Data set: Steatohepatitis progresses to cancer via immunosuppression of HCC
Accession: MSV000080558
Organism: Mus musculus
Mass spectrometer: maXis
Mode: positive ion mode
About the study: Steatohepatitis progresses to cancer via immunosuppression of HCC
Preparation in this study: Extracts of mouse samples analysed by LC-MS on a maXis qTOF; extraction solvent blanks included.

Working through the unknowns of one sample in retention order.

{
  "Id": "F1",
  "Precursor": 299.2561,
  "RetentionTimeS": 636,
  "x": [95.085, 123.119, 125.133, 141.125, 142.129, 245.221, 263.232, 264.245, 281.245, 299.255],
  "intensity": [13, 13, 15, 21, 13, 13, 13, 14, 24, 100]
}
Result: Ion formula probably C18H35O3+.

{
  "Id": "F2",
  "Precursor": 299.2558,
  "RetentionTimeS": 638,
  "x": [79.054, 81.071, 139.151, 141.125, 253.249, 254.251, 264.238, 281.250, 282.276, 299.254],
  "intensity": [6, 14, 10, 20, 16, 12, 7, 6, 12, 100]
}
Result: Ion formula probably C18H35O3+.

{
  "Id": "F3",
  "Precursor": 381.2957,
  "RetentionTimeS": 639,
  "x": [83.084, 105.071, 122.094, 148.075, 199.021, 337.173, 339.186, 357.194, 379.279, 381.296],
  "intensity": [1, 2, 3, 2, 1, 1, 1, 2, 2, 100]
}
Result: Ion formula probably C21H42NaO4+. This scan alone may not settle the call.

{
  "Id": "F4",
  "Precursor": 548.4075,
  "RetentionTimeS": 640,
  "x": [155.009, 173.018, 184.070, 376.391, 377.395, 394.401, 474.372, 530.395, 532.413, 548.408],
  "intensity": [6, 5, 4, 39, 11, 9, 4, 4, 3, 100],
  "ann": ["C3H8O5P+", "C3H10O6P+", "C5H15NO4P+", "C26H50N+ (loss of C3H9O6P)", "", "C26H52NO+ (loss of C3H7O5P)", "", "C29H57NO5P+ (loss of H2O)", "", "C29H59NO6P+ precursor"]
}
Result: Likely the lipid LPE O-24:2 (C29H58NO6P, [M+H]+). (p = 0.78)

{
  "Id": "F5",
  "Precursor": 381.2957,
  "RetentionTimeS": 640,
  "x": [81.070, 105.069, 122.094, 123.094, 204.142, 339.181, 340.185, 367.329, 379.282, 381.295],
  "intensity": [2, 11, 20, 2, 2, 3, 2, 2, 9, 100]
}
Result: Ion formula probably C21H42NaO4+. Another ion of the same compound would help confirm this.

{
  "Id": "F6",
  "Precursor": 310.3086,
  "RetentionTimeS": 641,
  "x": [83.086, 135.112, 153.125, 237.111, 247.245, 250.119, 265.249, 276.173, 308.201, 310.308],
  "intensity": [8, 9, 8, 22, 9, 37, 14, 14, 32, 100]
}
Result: Composition C20H40NO+; not identified further. This scan alone may not settle the call.

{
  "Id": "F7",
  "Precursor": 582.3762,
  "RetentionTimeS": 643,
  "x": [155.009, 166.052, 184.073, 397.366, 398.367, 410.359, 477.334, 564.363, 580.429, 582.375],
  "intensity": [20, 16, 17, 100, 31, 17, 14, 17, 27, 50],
  "ann": ["C3H8O5P+", "", "", "C25H49O3+ (loss of C3H8NO6P)", "", "C25H48NO3+ (loss of C3H9O6P)", "", "C28H55NO8P+ (loss of H2O)", "", "C28H57NO9P+ precursor"]
}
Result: Tentatively the lipid LPS 22:0 (C28H56NO9P, [M+H]+). (p = 0.64)

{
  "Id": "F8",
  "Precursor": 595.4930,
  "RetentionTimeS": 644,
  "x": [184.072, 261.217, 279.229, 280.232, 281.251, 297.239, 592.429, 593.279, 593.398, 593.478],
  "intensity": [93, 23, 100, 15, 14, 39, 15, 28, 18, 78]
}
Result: Not annotated.

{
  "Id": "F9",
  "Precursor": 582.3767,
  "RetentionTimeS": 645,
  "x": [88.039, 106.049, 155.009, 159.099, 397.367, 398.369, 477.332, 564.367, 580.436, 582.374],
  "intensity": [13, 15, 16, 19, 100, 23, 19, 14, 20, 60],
  "ann": ["C3H6NO2+", "C3H8NO3+", "C3H8O5P+", "C8H15O3+", "C25H49O3+ (loss of C3H8NO6P)", "", "C25H50O6P+ (loss of C3H7NO3)", "C28H55NO8P+ (loss of H2O)", "", "C28H57NO9P+ precursor"]
}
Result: Tentatively the lipid LPS 22:0 (C28H56NO9P, [M+H]+). (p = 0.62)

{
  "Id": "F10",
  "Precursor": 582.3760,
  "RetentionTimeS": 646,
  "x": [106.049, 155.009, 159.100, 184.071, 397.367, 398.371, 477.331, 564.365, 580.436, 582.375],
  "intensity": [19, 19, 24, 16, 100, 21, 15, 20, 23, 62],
  "ann": ["C3H8NO3+", "C3H8O5P+", "C8H15O3+", "C5H15NO4P+", "C25H49O3+ (loss of C3H8NO6P)", "", "C25H50O6P+ (loss of C3H7NO3)", "C28H55NO8P+ (loss of H2O)", "", "C28H57NO9P+ precursor"]
}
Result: Likely the lipid LPS 22:0 (C28H56NO9P, [M+H]+). This scan alone may not settle the call. (p = 0.75)

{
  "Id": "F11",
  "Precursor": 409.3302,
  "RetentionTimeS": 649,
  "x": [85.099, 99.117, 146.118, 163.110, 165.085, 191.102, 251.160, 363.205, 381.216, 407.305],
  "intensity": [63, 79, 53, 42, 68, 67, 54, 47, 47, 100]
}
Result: Ion formula probably C25H45O4+. This scan alone may not settle the call.

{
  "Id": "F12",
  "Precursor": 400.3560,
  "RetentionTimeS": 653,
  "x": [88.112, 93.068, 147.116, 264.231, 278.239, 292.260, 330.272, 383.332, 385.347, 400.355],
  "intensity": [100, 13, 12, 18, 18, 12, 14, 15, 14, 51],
  "ann": ["C5H14N+", "C7H9+", "C11H15+", "C17H30NO+ (loss of C10H16)", "", "C19H34NO+ (loss of C8H12)", "", "", "", "C27H46NO+ precursor"]
}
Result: [M+H]+ of C27H45NO; probably amylamine-C22:5, CCC=CCC=CCC=CCC=CCC=CCCCCCC(=O)NCCCCC or a near isomer. (p = 0.75).
Possible structures for C27H45NO [M+H]+ (probability): amylamine-C22:5, CCC=CCC=CCC=CCC=CCC=CCCCCCC(=O)NCCCCC (0.43); other (0.57)

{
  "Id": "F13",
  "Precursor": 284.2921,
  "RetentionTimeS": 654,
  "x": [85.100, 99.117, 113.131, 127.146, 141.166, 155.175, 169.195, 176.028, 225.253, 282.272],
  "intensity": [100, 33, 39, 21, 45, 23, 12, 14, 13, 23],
  "ann": ["C6H13+ (loss of C12H25NO)", "C7H15+ (loss of C11H23NO)", "C8H17+ (loss of C10H21NO)", "C9H19+ (loss of C9H19NO)", "", "", "C12H25+ (loss of C6H13NO)", "", "", ""]
}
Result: Composition C18H38NO+; not identified further. This scan alone may not settle the call. (p = 0.95)

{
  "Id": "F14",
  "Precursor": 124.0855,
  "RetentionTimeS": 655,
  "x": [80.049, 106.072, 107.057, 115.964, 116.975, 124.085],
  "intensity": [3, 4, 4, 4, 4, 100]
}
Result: Composition C6H10N3+; not identified further. This scan alone may not settle the call.

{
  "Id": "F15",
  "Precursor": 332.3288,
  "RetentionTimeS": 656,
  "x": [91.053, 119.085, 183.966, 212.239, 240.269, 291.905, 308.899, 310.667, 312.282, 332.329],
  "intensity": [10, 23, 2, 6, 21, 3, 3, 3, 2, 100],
  "ann": ["C7H7+", "C9H11+", "", "", "C16H34N+ (loss of C7H8)", "", "", "", "", "C23H42N+ precursor"]
}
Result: Ion formula probably C23H42N+. (p = 0.86)

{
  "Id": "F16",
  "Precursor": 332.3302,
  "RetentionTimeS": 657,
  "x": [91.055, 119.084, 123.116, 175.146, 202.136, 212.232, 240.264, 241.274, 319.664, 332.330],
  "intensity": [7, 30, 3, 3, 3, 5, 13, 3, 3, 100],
  "ann": ["C7H7+", "C9H11+", "C9H15+", "C13H19+ (loss of C10H23N)", "", "", "C16H34N+ (loss of C7H8)", "", "", "C23H42N+ precursor"]
}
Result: Ion formula probably C23H42N+. (p = 0.69)

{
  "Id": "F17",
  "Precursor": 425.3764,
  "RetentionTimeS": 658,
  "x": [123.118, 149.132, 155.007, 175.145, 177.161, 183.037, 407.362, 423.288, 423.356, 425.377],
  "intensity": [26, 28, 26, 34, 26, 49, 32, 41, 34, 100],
  "ann": ["", "C11H17+", "", "C13H19+", "C13H21+", "", "C30H47+ (loss of H2O)", "", "", "C30H49O+ precursor"]
}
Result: Composition C30H49O+; not identified further. (p = 1.00)

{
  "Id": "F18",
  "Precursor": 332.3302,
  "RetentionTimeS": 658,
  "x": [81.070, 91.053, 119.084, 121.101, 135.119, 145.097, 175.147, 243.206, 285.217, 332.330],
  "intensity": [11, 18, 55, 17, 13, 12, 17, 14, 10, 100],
  "ann": ["C6H9+", "C7H7+", "C9H11+", "C9H13+", "", "", "C13H19+ (loss of C10H23N)", "", "", "C23H42N+ precursor"]
}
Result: Ion formula probably C23H42N+. (p = 0.68).
Possible structures (probability): Benzyl-dimethyl-tetradecylammonium, CCCCCCCCCCCCCC[N+](C)(C)Cc1ccccc1 as [M]+ (0.07); CC=CC(CC)C(=CC)C(N)C(C)C(C)C(C)=CC(C)C1CCC1 as [M+H]+ (0.04); dodecyl-[(4-ethylphenyl)methyl]-dimethylazanium, CCCCCCCCCCCC[N+](C)(C)Cc1ccc(CC)cc1 as [M]+ (0.03); other (0.86)

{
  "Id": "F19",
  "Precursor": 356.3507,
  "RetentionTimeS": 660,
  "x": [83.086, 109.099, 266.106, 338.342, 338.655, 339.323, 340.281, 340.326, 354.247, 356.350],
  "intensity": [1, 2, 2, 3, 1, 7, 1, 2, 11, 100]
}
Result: Composition C22H46NO2+; not identified further.

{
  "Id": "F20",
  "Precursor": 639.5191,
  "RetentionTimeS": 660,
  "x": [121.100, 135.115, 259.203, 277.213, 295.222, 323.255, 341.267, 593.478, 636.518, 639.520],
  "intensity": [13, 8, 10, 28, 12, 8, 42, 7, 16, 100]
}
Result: Mass differences fit C2H6O to 593.478.

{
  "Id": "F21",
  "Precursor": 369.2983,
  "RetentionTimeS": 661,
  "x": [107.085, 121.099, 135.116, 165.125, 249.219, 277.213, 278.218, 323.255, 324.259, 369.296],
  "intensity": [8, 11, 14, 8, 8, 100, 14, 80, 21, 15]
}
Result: Ion formula probably C22H41O4+. Much of the strong signal is not assigned to this ion.

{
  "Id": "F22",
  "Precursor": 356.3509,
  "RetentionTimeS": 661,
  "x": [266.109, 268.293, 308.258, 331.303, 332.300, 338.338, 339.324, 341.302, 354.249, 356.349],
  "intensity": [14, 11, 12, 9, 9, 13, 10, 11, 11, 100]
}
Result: Ion formula probably C22H46NO2+.

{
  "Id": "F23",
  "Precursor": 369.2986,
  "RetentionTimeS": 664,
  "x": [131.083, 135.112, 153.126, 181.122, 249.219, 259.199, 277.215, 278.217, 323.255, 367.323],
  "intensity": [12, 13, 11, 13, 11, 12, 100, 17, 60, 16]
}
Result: Ion formula probably C22H41O4+. This scan alone may not settle the call. Much of the strong signal is not assigned to this ion.

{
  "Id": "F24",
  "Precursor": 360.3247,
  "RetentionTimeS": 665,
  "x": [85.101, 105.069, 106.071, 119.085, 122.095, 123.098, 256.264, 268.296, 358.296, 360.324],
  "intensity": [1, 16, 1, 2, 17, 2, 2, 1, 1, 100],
  "ann": ["C6H13+", "C8H9+", "", "C9H11+", "C8H12N+", "", "C16H34NO+ (loss of C8H8)", "C18H38N+ (loss of C6H4O)", "", "C24H42NO+ precursor"]
}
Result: Likely formula C24H41NO ([M+H]+, ion C24H42NO+). Likely class: Fatty Acyls. This scan alone may not settle the call. (p = 0.92).
Possible structures for C24H41NO [M+H]+ (probability): C16 0 N-Acyl 2-phenylethylamine, CCCCCCCCCCCCCCCC(=O)NCCc1ccccc1 (0.30); other (0.70)

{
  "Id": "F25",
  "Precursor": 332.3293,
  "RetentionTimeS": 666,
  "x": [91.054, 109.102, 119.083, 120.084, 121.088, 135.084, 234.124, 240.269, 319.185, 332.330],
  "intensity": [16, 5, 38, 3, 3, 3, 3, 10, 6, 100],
  "ann": ["C7H7+", "", "C9H11+", "", "", "", "", "", "", "C23H42N+ precursor"]
}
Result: Ion formula probably C23H42N+. This scan alone may not settle the call. (p = 0.84)

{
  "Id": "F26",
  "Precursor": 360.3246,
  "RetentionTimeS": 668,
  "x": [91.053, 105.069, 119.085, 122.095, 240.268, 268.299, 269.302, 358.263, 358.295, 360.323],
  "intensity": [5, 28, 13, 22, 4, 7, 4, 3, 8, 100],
  "ann": ["C7H7+", "C8H9+", "C9H11+", "C8H12N+", "C16H34N+ (loss of C8H8O)", "C18H38N+ (loss of C6H4O)", "", "", "", "C24H42NO+ precursor"]
}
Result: Tentatively C16 0 N-Acyl 2-phenylethylamine, CCCCCCCCCCCCCCCC(=O)NCCc1ccccc1 or a related isomer (C24H41NO, [M+H]+). (p = 0.65).
Possible structures for C24H41NO [M+H]+ (probability): C16 0 N-Acyl 2-phenylethylamine, CCCCCCCCCCCCCCCC(=O)NCCc1ccccc1 (0.42); N-[(4-methylphenyl)methyl]hexadecanamide, CCCCCCCCCCCCCCCC(=O)NCc1ccc(C)cc1 (0.04); other (0.54)

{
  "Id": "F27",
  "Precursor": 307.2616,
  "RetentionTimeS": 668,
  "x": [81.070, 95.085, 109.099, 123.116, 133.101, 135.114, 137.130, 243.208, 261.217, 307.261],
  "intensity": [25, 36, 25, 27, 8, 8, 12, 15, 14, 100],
  "ann": ["C6H9+", "C7H11+", "C8H13+ (loss of C12H22O2)", "C9H15+ (loss of C11H20O2)", "C10H13+ (loss of C10H22O2)", "", "C10H17+ (loss of C10H18O2)", "C18H27+ (loss of C2H8O2)", "C18H29O+ (loss of C2H6O)", "C20H35O2+ precursor"]
}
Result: Likely formula C20H34O2 ([M+H]+, ion C20H35O2+). Likely class: Fatty Acyls. (p = 0.93)

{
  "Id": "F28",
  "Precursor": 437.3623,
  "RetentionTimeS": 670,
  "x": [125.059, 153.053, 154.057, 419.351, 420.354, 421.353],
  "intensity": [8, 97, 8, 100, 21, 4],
  "ann": ["C7H9O2+", "C8H9O3+", "", "C27H47O3+ (loss of H2O)", "", ""]
}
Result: Likely formula C27H48O4 ([M+H]+, ion C27H49O4+). This scan alone may not settle the call. (p = 0.91)

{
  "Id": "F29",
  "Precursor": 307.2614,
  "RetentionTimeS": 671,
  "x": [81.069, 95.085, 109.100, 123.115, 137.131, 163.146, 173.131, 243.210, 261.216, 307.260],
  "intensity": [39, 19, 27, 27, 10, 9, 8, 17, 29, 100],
  "ann": ["C6H9+", "C7H11+", "C8H13+ (loss of C12H22O2)", "C9H15+ (loss of C11H20O2)", "C10H17+ (loss of C10H18O2)", "C12H19+ (loss of C8H16O2)", "", "C18H27+ (loss of C2H8O2)", "C18H29O+ (loss of C2H6O)", "C20H35O2+ precursor"]
}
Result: Likely the lipid FA 18:3 ethyl ester (C20H34O2, [M+H]+). (p = 0.79)

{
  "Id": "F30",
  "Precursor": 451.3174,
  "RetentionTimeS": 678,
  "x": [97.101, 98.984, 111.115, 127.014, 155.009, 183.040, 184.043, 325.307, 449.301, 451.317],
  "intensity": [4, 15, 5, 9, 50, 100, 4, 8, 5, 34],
  "ann": ["", "H4O4P+", "C8H15+", "C2H8O4P+", "C3H8O5P+", "C5H12O5P+", "", "C21H41O2+ (loss of C2H7O4P)", "", "C23H48O6P+ precursor"]
}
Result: Tentatively the lipid LPA O-20:1 (C23H47O6P, [M+H]+). This scan alone may not settle the call. (p = 0.65)

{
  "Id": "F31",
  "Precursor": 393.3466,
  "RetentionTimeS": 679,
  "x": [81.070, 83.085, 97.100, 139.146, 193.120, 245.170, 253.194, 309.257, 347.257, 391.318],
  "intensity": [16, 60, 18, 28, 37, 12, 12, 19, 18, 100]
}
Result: Low-mass fragments fit 139.146 C10H19+, 97.100 C7H13+, 83.085 C6H11+, 81.070 C6H9+.

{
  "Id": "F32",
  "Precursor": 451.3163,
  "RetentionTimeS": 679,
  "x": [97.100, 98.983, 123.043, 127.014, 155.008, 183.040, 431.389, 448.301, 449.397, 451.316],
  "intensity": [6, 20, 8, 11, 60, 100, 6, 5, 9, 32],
  "ann": ["C7H13+", "H4O4P+", "C7H7O2+", "C2H8O4P+", "C3H8O5P+", "C5H12O5P+", "", "", "", "C23H48O6P+ precursor"]
}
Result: Tentatively the lipid LPA O-20:1 (C23H47O6P, [M+H]+). This scan alone may not settle the call. (p = 0.68)

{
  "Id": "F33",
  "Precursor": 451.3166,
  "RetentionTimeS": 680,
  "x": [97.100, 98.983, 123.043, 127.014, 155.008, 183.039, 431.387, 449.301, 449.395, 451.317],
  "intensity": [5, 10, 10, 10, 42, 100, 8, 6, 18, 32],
  "ann": ["C7H13+", "H4O4P+", "C7H7O2+", "C2H8O4P+", "C3H8O5P+", "C5H12O5P+", "", "", "", "C23H48O6P+ precursor"]
}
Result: Tentatively the lipid LPA O-20:1 (C23H47O6P, [M+H]+). This scan alone may not settle the call. (p = 0.65)

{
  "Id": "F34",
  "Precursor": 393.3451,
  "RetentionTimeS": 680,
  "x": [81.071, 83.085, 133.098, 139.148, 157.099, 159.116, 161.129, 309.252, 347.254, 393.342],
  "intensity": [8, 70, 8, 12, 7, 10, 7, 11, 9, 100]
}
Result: Low-mass fragments fit 139.148 C10H19+, 83.085 C6H11+. Tentative formulas, best first: C24H45N2O2+ (score 0.49, explains 70%).
